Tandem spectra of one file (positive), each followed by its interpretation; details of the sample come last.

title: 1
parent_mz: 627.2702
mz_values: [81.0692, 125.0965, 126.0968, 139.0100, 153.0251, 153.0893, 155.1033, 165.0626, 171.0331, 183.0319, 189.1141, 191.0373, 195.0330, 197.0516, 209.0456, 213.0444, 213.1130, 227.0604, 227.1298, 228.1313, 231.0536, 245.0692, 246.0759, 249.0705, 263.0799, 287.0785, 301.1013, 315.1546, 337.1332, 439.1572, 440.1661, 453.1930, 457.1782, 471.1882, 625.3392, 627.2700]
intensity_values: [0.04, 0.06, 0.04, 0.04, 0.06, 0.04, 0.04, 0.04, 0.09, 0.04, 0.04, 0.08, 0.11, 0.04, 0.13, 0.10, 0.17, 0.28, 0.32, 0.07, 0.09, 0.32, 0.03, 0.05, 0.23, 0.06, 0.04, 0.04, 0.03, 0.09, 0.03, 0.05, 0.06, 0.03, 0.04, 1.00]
No confident formula. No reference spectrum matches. RT 4.3 min.

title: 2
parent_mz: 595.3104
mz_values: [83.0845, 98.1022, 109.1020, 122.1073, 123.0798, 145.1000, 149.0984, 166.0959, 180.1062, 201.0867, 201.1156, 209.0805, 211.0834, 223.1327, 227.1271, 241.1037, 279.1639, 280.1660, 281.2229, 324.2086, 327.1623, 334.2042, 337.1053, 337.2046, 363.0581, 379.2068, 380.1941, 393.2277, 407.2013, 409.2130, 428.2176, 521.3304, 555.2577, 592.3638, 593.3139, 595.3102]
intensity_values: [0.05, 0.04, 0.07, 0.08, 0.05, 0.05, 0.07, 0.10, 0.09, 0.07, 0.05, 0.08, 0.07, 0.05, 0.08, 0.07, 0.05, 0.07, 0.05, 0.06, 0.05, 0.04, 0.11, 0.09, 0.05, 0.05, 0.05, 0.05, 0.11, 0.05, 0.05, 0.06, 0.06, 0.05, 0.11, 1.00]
Tentative composition C32H41N4O7+. The selected precursor is its M+2 isotope peak. Estimated probability 0.52. RT 4.2 min.

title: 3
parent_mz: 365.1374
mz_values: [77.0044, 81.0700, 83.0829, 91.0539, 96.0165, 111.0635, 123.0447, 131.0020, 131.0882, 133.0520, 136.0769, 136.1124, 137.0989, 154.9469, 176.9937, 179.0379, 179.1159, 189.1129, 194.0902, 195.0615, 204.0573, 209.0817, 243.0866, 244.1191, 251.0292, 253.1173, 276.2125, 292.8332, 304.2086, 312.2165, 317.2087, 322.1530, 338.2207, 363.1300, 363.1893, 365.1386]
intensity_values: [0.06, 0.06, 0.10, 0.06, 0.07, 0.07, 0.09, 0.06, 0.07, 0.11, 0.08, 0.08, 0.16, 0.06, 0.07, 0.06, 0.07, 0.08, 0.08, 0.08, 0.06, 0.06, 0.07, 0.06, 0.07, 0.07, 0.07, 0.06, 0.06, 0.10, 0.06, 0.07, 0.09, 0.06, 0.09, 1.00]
Tentative composition C20H22NaO5+. This scan alone may not settle the call. RT 4.2 min.

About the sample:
Organism: Homo sapiens
Mass spectrometer: maXis
Extract: ethanol extraction
Material: stool
Recent antibiotic use: <1 month
Data set: CMI - UVA Fecal Metabolomics 10.11.2018
Keywords: CMI, GNPS, Fecal, Metabolomics
